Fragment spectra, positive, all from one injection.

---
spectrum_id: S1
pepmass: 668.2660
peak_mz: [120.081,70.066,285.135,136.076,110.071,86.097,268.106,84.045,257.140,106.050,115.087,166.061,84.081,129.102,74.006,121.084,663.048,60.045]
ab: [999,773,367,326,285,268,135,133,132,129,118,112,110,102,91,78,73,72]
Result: Low-mass fragments fit 136.076 C8H10NO+, 129.102 C6H13N2O+, 120.081 C8H10N+, 115.087 C5H11N2O+, 110.071 C5H8N3+, 106.050 C3H8NO3+, 86.097 C5H12N+, 84.081 C5H10N+, 84.045 C4H6NO+, 70.066 C4H8N+, 60.045 C2H6NO+. Observed at 11.2 min.

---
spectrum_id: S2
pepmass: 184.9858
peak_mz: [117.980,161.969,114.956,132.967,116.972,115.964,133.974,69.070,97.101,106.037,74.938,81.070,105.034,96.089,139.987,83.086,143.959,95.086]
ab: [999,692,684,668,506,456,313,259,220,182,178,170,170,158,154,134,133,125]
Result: Likely inorganic or metal-containing ion. Observed at 11.3 min.

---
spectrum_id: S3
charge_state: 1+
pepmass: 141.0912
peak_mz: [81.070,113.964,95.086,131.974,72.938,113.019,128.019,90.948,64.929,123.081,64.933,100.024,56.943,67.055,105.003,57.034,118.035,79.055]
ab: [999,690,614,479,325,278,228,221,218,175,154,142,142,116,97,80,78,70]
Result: C8H13O2+; most likely C8H12O2 as [M+H]+. No structure assigned. Some main peaks are unassigned, so the spectrum may be mixed. Observed at 11.4 min.

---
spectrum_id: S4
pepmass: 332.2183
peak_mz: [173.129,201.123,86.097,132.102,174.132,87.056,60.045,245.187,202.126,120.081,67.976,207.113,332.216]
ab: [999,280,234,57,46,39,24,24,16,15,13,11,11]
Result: Tentatively Ser-Ile-Leu, CCC(C)C(NC(=O)C(N)CO)C(=O)NC(CC(C)C)C(=O)O or a related isomer (C15H29N3O5, [M+H]+). Likely class: Carboxylic acids and derivatives. Observed at 10.8 min.
Fragment ions: 332.216 C15H30N3O5+ (precursor) | 201.123 C9H17N2O3+ | 173.129 C8H17N2O2+ | 132.102 C6H14NO2+ | 86.097 C5H12N+
Possible structures for C15H29N3O5 [M+H]+ (probability): Ser-Ile-Ile, CCC(C)C(NC(=O)C(NC(=O)C(N)CO)C(C)CC)C(=O)O 0.16 | Ser-Ile-Leu, CCC(C)C(NC(=O)C(N)CO)C(=O)NC(CC(C)C)C(=O)O 0.10 | Ser-Leu-Leu, CC(C)CC(NC(=O)C(CC(C)C)NC(=O)C(N)CO)C(=O)O 0.04 | Ser-Leu-Ile, CCC(C)C(NC(=O)C(CC(C)C)NC(=O)C(N)CO)C(=O)O 0.04 | something else 0.66

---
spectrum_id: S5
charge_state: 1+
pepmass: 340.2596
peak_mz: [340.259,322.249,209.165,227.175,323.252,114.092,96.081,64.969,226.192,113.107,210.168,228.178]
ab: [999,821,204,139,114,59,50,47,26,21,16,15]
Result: [M+H]+ of C18H33N3O3, probably O=C1CCCCCNC(=O)CCCCCNC(=O)CCCCCN1. Likely class: Lactams. Observed at 10.9 min.
Fragment ions: 340.259 C18H34N3O3+ (precursor) | 322.249 C18H32N3O2+ | 227.175 C12H23N2O2+ | 209.165 C12H21N2O+ | 114.092 C6H12NO+ | 96.081 C6H10N+
Possible structures for C18H33N3O3 [M+H]+ (probability): O=C1CCCCCNC(=O)CCCCCNC(=O)CCCCCN1 0.75 | something else 0.25

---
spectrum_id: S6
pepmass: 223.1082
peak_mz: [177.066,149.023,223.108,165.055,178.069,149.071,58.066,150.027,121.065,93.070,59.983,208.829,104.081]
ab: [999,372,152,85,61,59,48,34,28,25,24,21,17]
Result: Tentative formulas, best first: C11H15N2O3+ 0.64. If right, neutral C11H14N2O3, [M+H]+. Under C11H15N2O3+: fragment formulas: 177.066 C9H9N2O2+, 165.055 C9H9O3+, 149.071 C8H9N2O+, 149.023 C8H5O3+, 58.066 C3H8N+. Mass differences fit C2H6O to 177.066. Observed at 11.2 min.

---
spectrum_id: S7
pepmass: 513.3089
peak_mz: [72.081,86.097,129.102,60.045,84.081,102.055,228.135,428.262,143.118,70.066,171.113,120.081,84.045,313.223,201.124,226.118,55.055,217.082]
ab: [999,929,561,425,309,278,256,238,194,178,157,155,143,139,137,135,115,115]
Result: Low-mass fragments fit 171.113 C8H15N2O2+, 143.118 C7H15N2O+, 129.102 C6H13N2O+, 120.081 C8H10N+, 102.055 C4H8NO2+, 86.097 C5H12N+, 84.081 C5H10N+, 84.045 C4H6NO+, 72.081 C4H10N+, 70.066 C4H8N+, 60.045 C2H6NO+, 55.055 C4H7+. Observed at 10.9 min.

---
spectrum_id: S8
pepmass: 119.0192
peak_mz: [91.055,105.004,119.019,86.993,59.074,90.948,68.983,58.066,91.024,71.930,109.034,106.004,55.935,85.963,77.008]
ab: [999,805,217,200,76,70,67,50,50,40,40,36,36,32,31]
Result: Likely magnesium adduct ion: MgC2H7O4+. Observed at 11.2 min.

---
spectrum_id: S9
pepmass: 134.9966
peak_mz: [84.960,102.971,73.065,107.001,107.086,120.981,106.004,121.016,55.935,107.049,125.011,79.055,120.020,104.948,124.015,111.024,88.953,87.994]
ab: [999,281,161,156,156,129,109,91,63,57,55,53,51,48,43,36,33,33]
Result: Likely metal adduct ion. Observed at 11.2 min.

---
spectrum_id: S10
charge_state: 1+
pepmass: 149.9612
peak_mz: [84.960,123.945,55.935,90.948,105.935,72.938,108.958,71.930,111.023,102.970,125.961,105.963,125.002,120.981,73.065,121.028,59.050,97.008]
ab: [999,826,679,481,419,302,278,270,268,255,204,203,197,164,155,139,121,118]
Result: Likely inorganic or metal-containing ion. Observed at 10.9 min.

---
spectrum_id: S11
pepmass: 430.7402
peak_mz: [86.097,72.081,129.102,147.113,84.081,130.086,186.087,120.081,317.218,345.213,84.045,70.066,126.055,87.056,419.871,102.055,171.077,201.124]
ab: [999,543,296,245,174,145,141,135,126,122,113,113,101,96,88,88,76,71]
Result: Low-mass fragments fit 171.077 C7H11N2O3+, 147.113 C6H15N2O2+, 129.102 C6H13N2O+, 126.055 C6H8NO2+, 120.081 C8H10N+, 102.055 C4H8NO2+, 87.056 C3H7N2O+, 86.097 C5H12N+, 84.081 C5H10N+, 84.045 C4H6NO+, 72.081 C4H10N+, 70.066 C4H8N+. Observed at 11.0 min.

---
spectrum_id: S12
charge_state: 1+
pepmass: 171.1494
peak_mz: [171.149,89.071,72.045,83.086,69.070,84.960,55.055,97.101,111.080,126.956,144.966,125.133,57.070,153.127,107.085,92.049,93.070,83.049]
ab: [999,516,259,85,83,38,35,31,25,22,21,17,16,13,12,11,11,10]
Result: Tentatively 3-Cyclohexyl-1,1-dimethylurea, CN(C)C(=O)NC1CCCCC1 (C9H18N2O, [M+H]+). Observed at 11.2 min.
Fragment ions: 171.149 C9H19N2O+ (precursor) | 111.080 C7H11O+ | 97.101 C7H13+ | 89.071 C3H9N2O+ | 83.086 C6H11+ | 72.045 C3H6NO+ | 69.070 C5H9+ | 55.055 C4H7+
Possible structures for C9H18N2O [M+H]+ (probability): 3-Cyclohexyl-1,1-dimethylurea, CN(C)C(=O)NC1CCCCC1 0.62 | something else 0.38

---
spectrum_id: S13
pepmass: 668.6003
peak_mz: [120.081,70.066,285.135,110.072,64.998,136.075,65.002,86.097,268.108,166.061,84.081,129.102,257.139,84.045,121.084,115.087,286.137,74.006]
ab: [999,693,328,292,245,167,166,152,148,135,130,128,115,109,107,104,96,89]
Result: Low-mass fragments fit 129.102 C6H13N2O+, 120.081 C8H10N+, 115.087 C5H11N2O+, 110.072 C5H8N3+, 86.097 C5H12N+, 84.081 C5H10N+, 84.045 C4H6NO+, 70.066 C4H8N+. Observed at 11.2 min.

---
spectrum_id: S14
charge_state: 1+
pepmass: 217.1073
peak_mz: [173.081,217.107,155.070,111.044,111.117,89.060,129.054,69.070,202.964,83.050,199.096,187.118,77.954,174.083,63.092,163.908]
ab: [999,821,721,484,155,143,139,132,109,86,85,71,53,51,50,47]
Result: Tentatively Lactone G (AA-DEG), O=C1CCCCC(=O)OCCOCCO1 or a related isomer (C10H16O5, [M+H]+). Observed at 11.4 min.
Fragment ions: 217.107 C10H17O5+ (precursor) | 199.096 C10H15O4+ | 173.081 C8H13O4+ | 155.070 C8H11O3+ | 129.054 C6H9O3+ | 111.117 C8H15+ | 111.044 C6H7O2+ | 89.060 C4H9O2+ | 83.050 C5H7O+ | 69.070 C5H9+
Possible structures (probability): Lactone G (AA-DEG), O=C1CCCCC(=O)OCCOCCO1 as [M+H]+ 0.44 | bis(2-hydroxyethyl) hexanedioate, O=C(CCCCC(=O)OCCO)OCCO as [M+H-H2O]+ 0.07 | 6-[2-(2-hydroxyethoxy)ethoxy]-6-oxohexanoic acid, O=C(O)CCCCC(=O)OCCOCCO as [M+H-H2O]+ 0.06 | something else 0.43

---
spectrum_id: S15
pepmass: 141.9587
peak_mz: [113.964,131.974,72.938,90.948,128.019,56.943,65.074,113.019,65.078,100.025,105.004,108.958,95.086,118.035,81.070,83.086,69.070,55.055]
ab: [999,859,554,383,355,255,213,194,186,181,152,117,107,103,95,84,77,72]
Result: Likely iron adduct ion: FeC3H4NO2+. Observed at 11.0 min.

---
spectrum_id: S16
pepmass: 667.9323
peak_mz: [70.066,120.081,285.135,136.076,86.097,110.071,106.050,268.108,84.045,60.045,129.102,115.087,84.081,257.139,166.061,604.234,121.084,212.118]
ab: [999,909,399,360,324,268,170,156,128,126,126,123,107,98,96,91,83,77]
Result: Low-mass fragments fit 136.076 C8H10NO+, 120.081 C8H10N+, 115.087 C5H11N2O+, 110.071 C5H8N3+, 106.050 C3H8NO3+, 86.097 C5H12N+, 84.081 C5H10N+, 84.045 C4H6NO+, 70.066 C4H8N+, 60.045 C2H6NO+. Observed at 11.2 min.

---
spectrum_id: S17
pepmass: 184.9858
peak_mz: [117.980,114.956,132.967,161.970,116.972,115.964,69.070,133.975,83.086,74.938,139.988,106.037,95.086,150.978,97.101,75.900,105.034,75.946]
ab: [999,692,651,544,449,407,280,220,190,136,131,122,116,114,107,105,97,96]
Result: Likely inorganic or metal-containing ion. Observed at 11.0 min.

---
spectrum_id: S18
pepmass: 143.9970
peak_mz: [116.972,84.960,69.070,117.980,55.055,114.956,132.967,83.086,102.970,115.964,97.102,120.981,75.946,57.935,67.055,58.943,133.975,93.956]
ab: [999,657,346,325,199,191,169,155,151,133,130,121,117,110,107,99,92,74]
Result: Likely inorganic or metal-containing ion. Observed at 11.1 min.

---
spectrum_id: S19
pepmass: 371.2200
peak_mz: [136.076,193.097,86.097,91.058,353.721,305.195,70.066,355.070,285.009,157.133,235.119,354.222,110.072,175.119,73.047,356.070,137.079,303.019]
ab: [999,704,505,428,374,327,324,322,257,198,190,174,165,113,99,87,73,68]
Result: Low-mass fragments fit 136.076 C8H10NO+, 110.072 C5H8N3+, 86.097 C5H12N+, 70.066 C4H8N+. Observed at 11.0 min.

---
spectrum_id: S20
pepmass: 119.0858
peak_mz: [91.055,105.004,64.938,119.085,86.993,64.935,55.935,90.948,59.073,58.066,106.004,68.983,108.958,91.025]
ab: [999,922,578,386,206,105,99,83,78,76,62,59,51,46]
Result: Ion formula C9H11+; adduct and structure open. Possibly formed in the source. Observed at 10.9 min.

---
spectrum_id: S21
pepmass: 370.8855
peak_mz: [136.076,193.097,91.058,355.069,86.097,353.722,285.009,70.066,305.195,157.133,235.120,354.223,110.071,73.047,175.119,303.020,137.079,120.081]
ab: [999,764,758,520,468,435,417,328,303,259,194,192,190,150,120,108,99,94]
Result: Low-mass fragments fit 157.133 C8H17N2O+, 136.076 C8H10NO+, 120.081 C8H10N+, 110.071 C5H8N3+, 86.097 C5H12N+, 70.066 C4H8N+. Observed at 11.0 min.

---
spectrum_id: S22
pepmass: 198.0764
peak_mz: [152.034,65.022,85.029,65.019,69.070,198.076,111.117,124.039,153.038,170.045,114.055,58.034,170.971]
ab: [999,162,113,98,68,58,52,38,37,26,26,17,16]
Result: C9H12NO4+; most likely C9H11NO4 as [M+H]+. No structure assigned. Observed at 10.8 min.
Fragment ions: 198.076 C9H12NO4+ (precursor) | 152.034 C7H6NO3+ | 85.029 C4H5O2+ | 69.070 C5H9+ | 65.022 CH5O3+

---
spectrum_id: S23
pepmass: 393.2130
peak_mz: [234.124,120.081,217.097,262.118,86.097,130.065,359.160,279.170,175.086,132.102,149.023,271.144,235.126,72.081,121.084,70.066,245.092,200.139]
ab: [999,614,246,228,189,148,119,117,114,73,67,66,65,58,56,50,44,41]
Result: Tentatively Asn-Phe-Leu, CC(C)CC(NC(=O)C(Cc1ccccc1)NC(=O)C(N)CC(N)=O)C(=O)O or a related isomer (C19H28N4O5, [M+H]+). Likely class: Polypeptides. Observed at 11.4 min.
Fragment ions: 279.170 C15H23N2O3+ | 271.144 C16H19N2O2+ | 245.092 C13H13N2O3+ | 234.124 C12H16N3O2+ | 217.097 C12H13N2O2+ | 200.139 C9H18N3O2+ | 175.086 C10H11N2O+ | 149.023 C8H5O3+ | 132.102 C6H14NO2+ | 130.065 C9H8N+ | 120.081 C8H10N+ | 86.097 C5H12N+ | 72.081 C4H10N+ | 70.066 C4H8N+
Possible structures for C19H28N4O5 [M+H]+ (probability): Asn-Phe-Leu, CC(C)CC(NC(=O)C(Cc1ccccc1)NC(=O)C(N)CC(N)=O)C(=O)O 0.32 | Asn-Phe-Ile, CCC(C)C(NC(=O)C(Cc1ccccc1)NC(=O)C(N)CC(N)=O)C(=O)O 0.09 | something else 0.59

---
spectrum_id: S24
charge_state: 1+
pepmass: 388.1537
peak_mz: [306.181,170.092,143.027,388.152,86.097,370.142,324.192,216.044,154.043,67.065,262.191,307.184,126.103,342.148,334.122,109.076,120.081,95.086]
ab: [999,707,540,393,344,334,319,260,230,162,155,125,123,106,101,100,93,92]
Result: Tentative composition C16H26N3O6S+. Observed at 11.1 min.
Fragment ions: 388.152 C16H26N3O6S+ (precursor) | 342.148 C15H24N3O4S+ | 334.122 C16H20N3O3S+ | 324.192 C16H26N3O4+ | 306.181 C16H24N3O3+ | 262.191 C15H24N3O+ | 216.044 C7H10N3O3S+ | 170.092 C7H12N3O2+ | 154.043 C6H8N3S+ | 143.027 C5H7N2OS+ | 126.103 C6H12N3+ | 120.081 C8H10N+ | 109.076 C6H9N2+ | 95.086 C7H11+ | 86.097 C5H12N+

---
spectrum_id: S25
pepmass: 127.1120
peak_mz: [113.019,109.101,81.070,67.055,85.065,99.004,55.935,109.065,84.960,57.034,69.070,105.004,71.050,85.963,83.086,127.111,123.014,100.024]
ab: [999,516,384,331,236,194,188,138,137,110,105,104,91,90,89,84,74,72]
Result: C8H15O+; most likely C8H14O as [M+H]+. No structure assigned. Observed at 11.1 min.

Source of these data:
Source: Pavona decussata
MS platform: ThermoTM Q-ExactiveTM mass spectrometer
Study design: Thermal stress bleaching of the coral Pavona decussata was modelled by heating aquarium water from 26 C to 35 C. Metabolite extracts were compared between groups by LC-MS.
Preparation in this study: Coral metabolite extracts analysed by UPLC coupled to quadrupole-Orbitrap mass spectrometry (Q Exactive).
Material: coral
Title: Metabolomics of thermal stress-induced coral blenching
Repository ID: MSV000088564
